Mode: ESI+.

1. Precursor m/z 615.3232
strong (>30%): 313.152 492.275 325.152 202.084
medium (5-30%): 327.196 180.101 [C10H14NO2+] 493.281 494.289 314.156 329.210 490.228 326.154 303.169 146.058
weak (<5%): 491.236 367.163 328.197 311.137
Assignment: Tentatively Urobilinogen, CCC1=C(C)C(Cc2[nH]c(Cc3[nH]c(CC4NC(=O)C(C)=C4CC)c(C)c3CCC(=O)O)c(CCC(=O)O)c2C)NC1=O (C33H44N4O6, [M+Na]+). Likely class: Tetrapyrroles and derivatives. This scan alone may not settle the call. (p = 0.67). RT = 322 s.
Chance of each structure for C33H44N4O6 [M+Na]+: 67% Urobilinogen, CCC1=C(C)C(Cc2[nH]c(Cc3[nH]c(CC4NC(=O)C(C)=C4CC)c(C)c3CCC(=O)O)c(CCC(=O)O)c2C)NC1=O; 6% CCC1=C(C)C(Cc2[nH]c(Cc3[nH]c(CC4NC(=O)C(CC)=C4C)c(C)c3CCC(=O)O)c(CCC(=O)O)c2C)NC1=O; 27% not listed

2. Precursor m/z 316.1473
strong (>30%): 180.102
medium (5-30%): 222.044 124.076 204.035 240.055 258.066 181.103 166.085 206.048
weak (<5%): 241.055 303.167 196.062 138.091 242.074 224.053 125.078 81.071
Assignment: Probably not a sample metabolite as such: calcium adduct ion, CaC13H26NO5+. (p = 0.51). RT = 322 s

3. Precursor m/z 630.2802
strong (>30%): 532.304 [C31H43NNaO5+ (H2O4S lost)] 533.307
medium (5-30%): 534.312 343.233 583.288 [C31H44NaO9+ (HNS lost)] 166.085 567.273 201.165 323.139 535.310
weak (<5%): 550.328 288.919 533.249
Assignment: Tentative composition C31H45NNaO9S+. This ion alone may not settle the call. (p = 0.64). RT = 330 s

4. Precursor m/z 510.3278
strong (>30%): 236.091 [C12H14NO4+] 492.310 [C31H42NO4+ (H2O lost)] 339.268 [C24H35O+] 201.163 [C15H21+] 218.081 [C12H12NO3+] 215.179 [C16H23+] 493.314 135.116 [C10H15+] 321.257 [C24H33+] 121.101 [C9H13+]
medium (5-30%): 149.132 [C11H17+] 136.039 [C7H6NO2+] 107.085 [C8H11+] 147.117 [C11H15+] 154.049 [C7H8NO3+] 161.132 [C12H17+] 119.085 [C9H11+] 133.100 [C10H13+]
Assignment: Tentative composition C31H44NO5+. (p = 0.70). RT = 350 s

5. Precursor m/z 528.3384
strong (>30%): 492.310 [C31H42NO4+ (2 H2O lost)] 236.091 [C12H14NO4+] 339.267 [C24H35O+] 177.127 [C12H17O+] 161.132 [C12H17+] 175.147 [C13H19+] 201.164 [C15H21+] 121.100 [C9H13+] 147.117 [C11H15+] 135.116 [C10H15+] 218.081 [C12H12NO3+] 149.132 [C11H17+] 321.257 [C24H33+] 159.116 [C12H15+] 493.314 215.179 [C16H23+] 107.085 [C8H11+] 133.100 [C10H13+]
Assignment: Tentatively CC(CCC(=O)Nc1ccc(O)c(C(=O)O)c1)C1CCC2C3C(O)CC4CC(O)CCC4(C)C3CCC12C or a related isomer (C31H45NO6, [M+H]+). Likely class: Steroids and steroid derivatives. (p = 0.51). RT = 334 s.
Chance of each structure for C31H45NO6 [M+H]+: 26% CC(CCC(=O)Nc1ccc(O)c(C(=O)O)c1)C1CCC2C3C(O)CC4CC(O)CCC4(C)C3CCC12C; 74% not listed

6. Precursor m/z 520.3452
strong (>30%): 184.073 104.107 [C5H14NO+]
medium (5-30%): 86.097 [C5H12N+] 517.306 517.360 279.158 [C16H23O4+] 459.729 215.149
weak (<5%): 164.145
Assignment: Tentatively the lipid LPC 18:2 (C26H50NO7P, [M+H]+). (p = 0.55). RT = 377 s

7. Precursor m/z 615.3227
strong (>30%): 313.152 325.152 202.084
medium (5-30%): 615.315 [C33H44N4NaO6+ (precursor)] 314.156 329.212 494.291 180.101 [C10H14NO2+] 326.156 490.231 492.273 146.057 303.169
weak (<5%): 190.083 203.087 327.195 281.161 367.167
Assignment: Tentatively Urobilinogen, CCC1=C(C)C(Cc2[nH]c(Cc3[nH]c(CC4NC(=O)C(C)=C4CC)c(C)c3CCC(=O)O)c(CCC(=O)O)c2C)NC1=O (C33H44N4O6, [M+Na]+). Likely class: Tetrapyrroles and derivatives. (p = 0.54). RT = 324 s.
Chance of each structure for C33H44N4O6 [M+Na]+: 54% Urobilinogen, CCC1=C(C)C(Cc2[nH]c(Cc3[nH]c(CC4NC(=O)C(C)=C4CC)c(C)c3CCC(=O)O)c(CCC(=O)O)c2C)NC1=O; 16% CCC1=C(C)C(Cc2[nH]c(Cc3[nH]c(CC4NC(=O)C(CC)=C4C)c(C)c3CCC(=O)O)c(CCC(=O)O)c2C)NC1=O; 30% not listed

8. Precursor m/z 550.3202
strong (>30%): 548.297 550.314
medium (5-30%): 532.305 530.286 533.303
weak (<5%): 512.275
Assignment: Tentative composition C31H45NNaO6+. This scan alone may not settle the call. RT = 353 s

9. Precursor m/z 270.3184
strong (>30%): 270.316 [C18H40N+ (precursor)] 186.222 [C12H28N+ (C6H12 lost)]
medium (5-30%): 184.207 [C12H26N+ (C6H14 lost)] 102.131
weak (<5%): 97.028 147.813
Assignment: Tentative composition C18H40N+. (p = 0.80). RT = 364 s

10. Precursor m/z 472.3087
strong (>30%): 472.303 [C26H43NNaO5+ (precursor)]
medium (5-30%): 454.291 [C26H41NNaO4+ (H2O lost)]
weak (<5%): 455.294 470.258 413.238 431.241 201.163 452.195 449.259 107.084 397.268 [C24H38NaO3+ (C2H5NO2 lost)] 399.318 462.286 135.117 [C10H15+] 381.308 [C25H42NaO+ (CHNO4 lost)] 165.089 346.166 119.083
Assignment: [M+Na]+ of C26H43NO5; probably Glycoursodeoxycholic acid, CC(CCC(=O)NCC(=O)O)C1CCC2C3C(O)CC4CC(O)CCC4(C)C3CCC12C or a near isomer. Likely class: Steroids and steroid derivatives. This scan alone may not settle the call. (p = 0.80). RT = 320 s.
Chance of each structure for C26H43NO5 [M+Na]+: 7% Glycohyodeoxycholic acid, CC(CCC(=O)NCC(=O)O)C1CCC2C3CC(O)C4CC(O)CCC4(C)C3CCC12C; 3% Glycoursodeoxycholic acid, CC(CCC(=O)NCC(=O)O)C1CCC2C3C(O)CC4CC(O)CCC4(C)C3CCC12C; 90% not listed

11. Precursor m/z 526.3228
strong (>30%): 508.304 [C31H42NO5+ (H2O lost)] 490.296 [C31H40NO4+ (2 H2O lost)] 236.092 [C12H14NO4+] 337.252 [C24H33O+] 492.312 339.267 [C24H35O+] 509.310
medium (5-30%): 355.264 [C24H35O2+] 201.164 [C15H21+] 161.132 [C12H17+] 491.296 215.178 [C16H23+] 218.080 [C12H12NO3+] 147.115 [C11H15+] 159.117 [C12H15+] 191.144 [C13H19O+] 145.100 [C11H13+] 136.039 [C7H6NO2+]
Assignment: Tentative composition C31H44NO6+. (p = 0.68). RT = 348 s.
Chance of each structure for C31H43NO6 [M+H]+: 17% CC(CCC(=O)Nc1ccc(O)c(C(=O)O)c1)C1CCC2C3C(O)CC4CC(=O)CCC4(C)C3CCC12C (in silico); 83% not listed

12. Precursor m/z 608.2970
strong (>30%): 492.311 [C28H46NO4S+] 339.267
medium (5-30%): 493.316 321.257 494.311 [C27H44NO7+] 572.288 566.277 [C29H44NO8S+ (C2H2O lost)] 215.177 [C16H23+] 161.132 [C12H17+] 135.116 [C10H15+] 211.148 154.047 [C7H8NO3+] 229.156 [C16H21O+] 384.221 449.272 370.202 330.171 203.145 [C11H23OS+]
Assignment: Ion C31H46NO9S+, likely [M+H]+ of C31H45NO9S; structure open. (p = 0.78). RT = 329 s.
Chance of each structure for C31H45NO9S [M+H]+: 22% CC(CCC(=O)Nc1ccc(O)c(C(=O)O)c1)C1CCC2C3CCC4CC(OS(=O)(=O)O)CCC4(C)C3CC(O)C12C (in silico); 78% not listed

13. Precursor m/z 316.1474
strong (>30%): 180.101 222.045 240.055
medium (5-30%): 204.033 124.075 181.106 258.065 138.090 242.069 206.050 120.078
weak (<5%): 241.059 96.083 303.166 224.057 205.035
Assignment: Probably not a sample metabolite as such: calcium adduct ion, CaC13H26NO5+. (p = 0.51). RT = 325 s

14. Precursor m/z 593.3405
strong (>30%): 180.102 [C10H14NO2+] 303.170
medium (5-30%): 343.165 468.249 344.172 [C22H22N3O+] 304.173 181.104 124.075 [C7H10NO+]
weak (<5%): 301.154
Assignment: Ion C33H45N4O6+, likely [M+H]+ of C33H44N4O6; structure open. This scan alone may not settle the call. (p = 0.73). RT = 319 s.
Chance of each structure for C33H44N4O6 [M+H]+: 34% Urobilinogen, CCC1=C(C)C(Cc2[nH]c(Cc3[nH]c(CC4NC(=O)C(C)=C4CC)c(C)c3CCC(=O)O)c(CCC(=O)O)c2C)NC1=O; 4% CCC1=C(C)C(Cc2[nH]c(Cc3[nH]c(CC4NC(=O)C(CC)=C4C)c(C)c3CCC(=O)O)c(CCC(=O)O)c2C)NC1=O; 62% not listed

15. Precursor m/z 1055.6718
strong (>30%): 528.330 492.309 510.321 493.314
medium (5-30%): 529.332 511.326 494.315 530.343 1055.661 [C62H91N2O12+ (precursor)] 512.324
weak (<5%): 420.264 [C31H34N+] 357.270 [C19H37N2O4+] 339.265 255.164
Assignment: Composition C62H91N2O12+; not identified further. (p = 0.92). RT = 335 s.
Chance of each structure for C31H45NO6 [2M+H]+: 18% CC(CCC(=O)Nc1ccc(O)c(C(=O)O)c1)C1CCC2C3CCC4CC(O)CCC4(C)C3CC(O)C12C (in silico); 6% CC(CCC(=O)Nc1ccc(O)c(C(=O)O)c1)C1CCC2C3C(O)CC4CC(O)CCC4(C)C3CCC12C; 76% not listed

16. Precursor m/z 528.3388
strong (>30%): 492.311 [C31H42NO4+ (2 H2O lost)] 339.268 [C24H35O+] 236.092 [C12H14NO4+] 177.127 [C12H17O+] 201.164 [C15H21+] 175.148 [C13H19+] 218.081 [C12H12NO3+] 493.313 321.256 [C24H33+] 147.116 [C11H15+] 149.133 [C11H17+] 215.178 [C16H23+] 135.116 [C10H15+]
medium (5-30%): 154.049 [C7H8NO3+] 107.086 [C8H11+] 161.131 [C12H17+] 159.118 [C12H15+] 316.153 [C18H22NO4+]
Assignment: Tentatively CC(CCC(=O)Nc1ccc(O)c(C(=O)O)c1)C1CCC2C3C(O)CC4CC(O)CCC4(C)C3CCC12C or a related isomer (C31H45NO6, [M+H]+). Likely class: Steroids and steroid derivatives. (p = 0.51). RT = 367 s.
Chance of each structure for C31H45NO6 [M+H]+: 21% CC(CCC(=O)Nc1ccc(O)c(C(=O)O)c1)C1CCC2C3C(O)CC4CC(O)CCC4(C)C3CCC12C; 79% not listed

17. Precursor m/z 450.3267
strong (>30%): 414.300 [C26H40NO3+ (2 H2O lost)] 339.268 [C24H35O+] 201.164 [C15H21+] 321.259 158.080 [C7H12NO3+ (*C(C)CCC(=O)NCC(=O)O)] 161.133 [C12H17+] 133.101 [C10H13+] 215.179 [C16H23+] 415.307 107.085 [C8H11+]
medium (5-30%): 159.116 [C12H15+] 149.132 [C11H17+] 147.116 [C11H15+] 175.148 [C13H19+] 121.101 [C9H13+] 135.116 [C10H15+] 211.147 [C16H19+] 173.132 [C13H17+]
Assignment: Likely Glycoursodeoxycholic acid, CC(CCC(=O)NCC(=O)O)C1CCC2C3C(O)CC4CC(O)CCC4(C)C3CCC12C (C26H43NO5, [M+H]+). Likely class: Steroids and steroid derivatives. (p = 0.83). RT = 319 s.
Chance of each structure for C26H43NO5 [M+H]+: 83% Glycoursodeoxycholic acid, CC(CCC(=O)NCC(=O)O)C1CCC2C3C(O)CC4CC(O)CCC4(C)C3CCC12C; 3% glycodeoxycholic acid, CC(CCC(=O)NCC(=O)O)C1CCC2C3CCC4CC(O)CCC4(C)C3CC(O)C12C; 14% not listed

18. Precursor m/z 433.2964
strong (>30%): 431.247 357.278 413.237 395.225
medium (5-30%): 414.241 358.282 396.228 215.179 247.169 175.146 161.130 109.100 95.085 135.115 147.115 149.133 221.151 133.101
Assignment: Tentative composition C24H42NaO5+. This ion alone may not settle the call. Some main peaks are unassigned, so the spectrum may be mixed. RT = 359 s

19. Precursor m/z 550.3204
strong (>30%): 550.314 [C31H45NNaO6+ (precursor)]
medium (5-30%): 532.303 [C31H43NNaO5+ (H2O lost)] 533.303 489.289 [C30H42NaO4+ (CH3NO2 lost)]
weak (<5%): 514.286 547.363 493.321 507.307 [C30H44NaO5+ (HNCO lost)] 548.268 471.289 [C30H40NaO3+ (CH5NO3 lost)] 548.356 517.252 229.155 492.318 159.116 [C12H15+] 185.132 [C14H17+] 490.286 [C29H41NNaO4+ (C2H4O2 lost)] 201.161
Assignment: Ion C31H45NNaO6+, likely [M+Na]+ of C31H45NO6; structure open. Likely class: Steroids and steroid derivatives. This scan alone may not settle the call. (p = 0.81). RT = 367 s.
Chance of each structure for C31H45NO6 [M+Na]+: 10% CC(CCC(=O)Nc1ccc(O)c(C(=O)O)c1)C1CCC2C3CCC4CC(O)CCC4(C)C3CC(O)C12C (in silico); 3% CC(CCC(=O)Nc1ccc(O)c(C(=O)O)c1)C1CCC2C3C(O)CC4CC(O)CCC4(C)C3CCC12C; 87% not listed

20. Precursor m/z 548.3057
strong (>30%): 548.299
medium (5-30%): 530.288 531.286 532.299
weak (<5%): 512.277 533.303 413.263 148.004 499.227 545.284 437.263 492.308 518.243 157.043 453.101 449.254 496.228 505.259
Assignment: Tentatively Prostaglandin E2 p-benzamidophenyl ester, CCCCCC(O)C=CC1C(O)CC(=O)C1CC=CCCCC(=O)Oc1ccc(NC(=O)c2ccccc2)cc1 (C33H41NO6, [M+H]+). RT = 354 s

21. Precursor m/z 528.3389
strong (>30%): 492.310 [C31H42NO4+ (2 H2O lost)] 236.092 [C12H14NO4+] 339.269 [C24H35O+] 177.127 [C12H17O+] 201.163 [C15H21+] 321.259 493.315 175.147 [C13H19+] 161.132 [C12H17+]
medium (5-30%): 149.132 [C11H17+] 215.179 [C16H23+] 147.115 [C11H15+] 135.116 [C10H15+] 163.111 [C11H15O+] 340.270 330.172 [C19H24NO4+] 121.101 [C9H13+] 342.170 [C20H24NO4+]
Assignment: Tentatively CC(CCC(=O)Nc1ccc(O)c(C(=O)O)c1)C1CCC2C3C(O)CC4CC(O)CCC4(C)C3CCC12C or a related isomer (C31H45NO6, [M+H]+). Likely class: Steroids and steroid derivatives. (p = 0.51). RT = 336 s.
Chance of each structure for C31H45NO6 [M+H]+: 25% CC(CCC(=O)Nc1ccc(O)c(C(=O)O)c1)C1CCC2C3C(O)CC4CC(O)CCC4(C)C3CCC12C; 75% not listed

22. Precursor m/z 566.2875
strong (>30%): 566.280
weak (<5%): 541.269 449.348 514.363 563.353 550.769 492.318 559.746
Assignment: Tentative composition C31H45KNO6+. This ion alone may not settle the call. RT = 370 s

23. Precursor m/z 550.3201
strong (>30%): 550.314 [C31H45NNaO6+ (precursor)]
medium (5-30%): 532.302 [C31H43NNaO5+ (H2O lost)] 533.305
weak (<5%): 492.319 548.264 339.274 201.165 211.148 [C16H19+] 514.286 437.276 177.127 [C12H17O+] 515.290 531.269 505.306 161.131 [C12H17+] 237.093 111.049 236.088
Assignment: Ion C31H45NNaO6+, likely [M+Na]+ of C31H45NO6; structure open. Likely class: Steroids and steroid derivatives. This scan alone may not settle the call. (p = 0.81). RT = 365 s.
Chance of each structure for C31H45NO6 [M+Na]+: 12% CC(CCC(=O)Nc1ccc(O)c(C(=O)O)c1)C1CCC2C3CCC4CC(O)CCC4(C)C3CC(O)C12C (in silico); 4% CC(CCC(=O)Nc1ccc(O)c(C(=O)O)c1)C1CCC2C3C(O)CC4CC(O)CCC4(C)C3CCC12C; 84% not listed

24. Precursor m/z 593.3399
strong (>30%): 180.102 [C10H14NO2+] 303.172 343.164
medium (5-30%): 344.171 304.172 181.104 468.250 124.075 [C7H10NO+]
weak (<5%): 469.254 345.174 466.229 301.150 591.304
Assignment: Tentative composition C33H45N4O6+. This scan alone may not settle the call. (p = 0.71). RT = 317 s.
Chance of each structure for C33H44N4O6 [M+H]+: 30% Urobilinogen, CCC1=C(C)C(Cc2[nH]c(Cc3[nH]c(CC4NC(=O)C(C)=C4CC)c(C)c3CCC(=O)O)c(CCC(=O)O)c2C)NC1=O; 3% CCC1=C(C)C(Cc2[nH]c(Cc3[nH]c(CC4NC(=O)C(CC)=C4C)c(C)c3CCC(=O)O)c(CCC(=O)O)c2C)NC1=O; 67% not listed

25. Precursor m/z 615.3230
strong (>30%): 492.274 327.196 313.152 493.285
medium (5-30%): 325.150 202.083 180.101 [C10H14NO2+] 314.154 328.198 303.172 309.185 166.085 [C9H12NO2+] 181.106 490.236 494.279 315.164
weak (<5%): 148.003 329.201
Assignment: Tentatively Urobilinogen, CCC1=C(C)C(Cc2[nH]c(Cc3[nH]c(CC4NC(=O)C(C)=C4CC)c(C)c3CCC(=O)O)c(CCC(=O)O)c2C)NC1=O (C33H44N4O6, [M+Na]+). Likely class: Tetrapyrroles and derivatives. This scan alone may not settle the call. (p = 0.64). RT = 320 s.
Chance of each structure for C33H44N4O6 [M+Na]+: 64% Urobilinogen, CCC1=C(C)C(Cc2[nH]c(Cc3[nH]c(CC4NC(=O)C(C)=C4CC)c(C)c3CCC(=O)O)c(CCC(=O)O)c2C)NC1=O; 6% CCC1=C(C)C(Cc2[nH]c(Cc3[nH]c(CC4NC(=O)C(CC)=C4C)c(C)c3CCC(=O)O)c(CCC(=O)O)c2C)NC1=O; 30% not listed

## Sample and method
Organism or sample type: Homo sapiens
Acquired on: maXis
Preparation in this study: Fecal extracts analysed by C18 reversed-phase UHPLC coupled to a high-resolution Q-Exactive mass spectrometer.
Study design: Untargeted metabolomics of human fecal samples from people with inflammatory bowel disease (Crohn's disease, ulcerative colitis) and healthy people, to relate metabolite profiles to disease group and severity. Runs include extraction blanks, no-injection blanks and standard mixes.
Material: feces
Clinical group: ulcerative colitis
Dataset: IBD Severity Part 2 Human Samples
Tags: Human, IBD, Fecal, Serum
